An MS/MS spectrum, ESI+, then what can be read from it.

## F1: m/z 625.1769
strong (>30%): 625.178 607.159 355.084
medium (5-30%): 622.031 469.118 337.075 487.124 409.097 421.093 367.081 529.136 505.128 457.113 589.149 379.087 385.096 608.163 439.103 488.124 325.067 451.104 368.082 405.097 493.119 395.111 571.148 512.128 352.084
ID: The ion is C28H33O16+. A better scan would help confirm this. (p = 0.97). Observed at 2.0 min.
Fragment ions: m/z 337.075 C12H17O11+ | m/z 367.081 C20H15O7+ | m/z 379.087 C14H19O12+ | m/z 385.096 C13H21O13+ | m/z 395.111 C22H19O7+ | m/z 409.097 C15H21O13+ | m/z 421.093 C16H21O13+ | m/z 451.104 C17H23O14+ | m/z 457.113 C23H21O10+ | m/z 469.118 C17H25O15+ | m/z 487.124 C24H23O11+ | m/z 493.119 C19H25O15+ | m/z 529.136 C26H25O12+ | m/z 571.148 C28H27O13+ | m/z 589.149 C28H29O14+ | m/z 607.159 C28H31O15+ | m/z 625.178 C28H33O16+ precursor

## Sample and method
Organism or sample type: Citrus sinensis
MS platform: maXis 4G
Preparation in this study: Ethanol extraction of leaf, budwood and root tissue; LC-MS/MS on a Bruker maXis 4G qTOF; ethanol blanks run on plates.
Sample metadata: genotype: rootstock Swingle; health: Sick; extract: ethanol; strain: Hamlin scion; disease rating: 3.5; material: Budwood; setting: orchard grove
Project: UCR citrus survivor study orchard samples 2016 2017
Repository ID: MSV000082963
